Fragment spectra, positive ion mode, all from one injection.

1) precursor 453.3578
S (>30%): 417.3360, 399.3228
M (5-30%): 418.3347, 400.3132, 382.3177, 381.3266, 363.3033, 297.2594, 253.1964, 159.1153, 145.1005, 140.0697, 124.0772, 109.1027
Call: Mass differences fit 2 H2O to 417.3360. Fragments with one fitting formula: 145.1005 C11H13+. Elutes at 4.0 min.

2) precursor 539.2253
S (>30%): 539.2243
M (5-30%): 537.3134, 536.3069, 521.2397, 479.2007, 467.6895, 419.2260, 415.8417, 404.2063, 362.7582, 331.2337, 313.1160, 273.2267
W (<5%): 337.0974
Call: Ion formula C28H36NaO9+; adduct and structure open. Another ion of the same compound would help confirm this. Elutes at 4.2 min.

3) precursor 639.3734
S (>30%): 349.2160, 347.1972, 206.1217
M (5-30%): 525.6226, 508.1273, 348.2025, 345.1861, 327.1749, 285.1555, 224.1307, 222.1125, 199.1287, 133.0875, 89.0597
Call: Fragments with one fitting formula: 89.0597 C4H9O2+. Elutes at 4.2 min.

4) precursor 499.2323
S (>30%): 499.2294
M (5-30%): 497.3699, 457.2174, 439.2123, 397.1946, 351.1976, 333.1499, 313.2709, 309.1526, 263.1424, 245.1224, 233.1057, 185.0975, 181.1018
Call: Tentative composition C28H35O8+. Elutes at 4.3 min.

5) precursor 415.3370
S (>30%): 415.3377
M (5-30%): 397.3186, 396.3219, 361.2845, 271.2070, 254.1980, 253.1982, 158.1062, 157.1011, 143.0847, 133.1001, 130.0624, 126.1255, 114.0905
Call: Fragments with one fitting formula: 157.1011 C12H13+. Elutes at 4.4 min.

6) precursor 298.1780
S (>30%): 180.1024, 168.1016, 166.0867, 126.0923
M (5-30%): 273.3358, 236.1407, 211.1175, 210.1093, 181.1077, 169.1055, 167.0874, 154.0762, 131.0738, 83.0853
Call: Fragments with one fitting formula: 126.0923 C7H12NO+, 83.0853 C6H11+. Elutes at 4.6 min.

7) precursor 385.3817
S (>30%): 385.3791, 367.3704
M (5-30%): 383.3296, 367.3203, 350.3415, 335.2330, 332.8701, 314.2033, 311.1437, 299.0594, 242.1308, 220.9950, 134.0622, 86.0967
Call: Tentative composition C23H49N2O2+. A better scan would help confirm this. Elutes at 5.0 min.

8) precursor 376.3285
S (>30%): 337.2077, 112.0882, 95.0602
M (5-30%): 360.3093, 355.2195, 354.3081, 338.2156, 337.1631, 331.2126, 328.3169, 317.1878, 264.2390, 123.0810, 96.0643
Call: Fragments with one fitting formula: 123.0810 C8H11O+, 95.0602 C5H7N2+. Elutes at 6.0 min.

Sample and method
Organism or sample type: Homo sapiens
MS platform: impact
Preparation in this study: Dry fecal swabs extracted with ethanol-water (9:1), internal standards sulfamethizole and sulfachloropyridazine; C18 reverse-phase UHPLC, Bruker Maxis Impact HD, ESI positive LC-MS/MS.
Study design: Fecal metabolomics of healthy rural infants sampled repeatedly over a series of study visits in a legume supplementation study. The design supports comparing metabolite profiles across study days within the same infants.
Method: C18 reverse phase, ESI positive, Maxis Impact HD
Time: day 24
Extract: ethanol-water (9:1)
Material: feces
Clinical group: healthy
Dataset: Malawi Legume Study
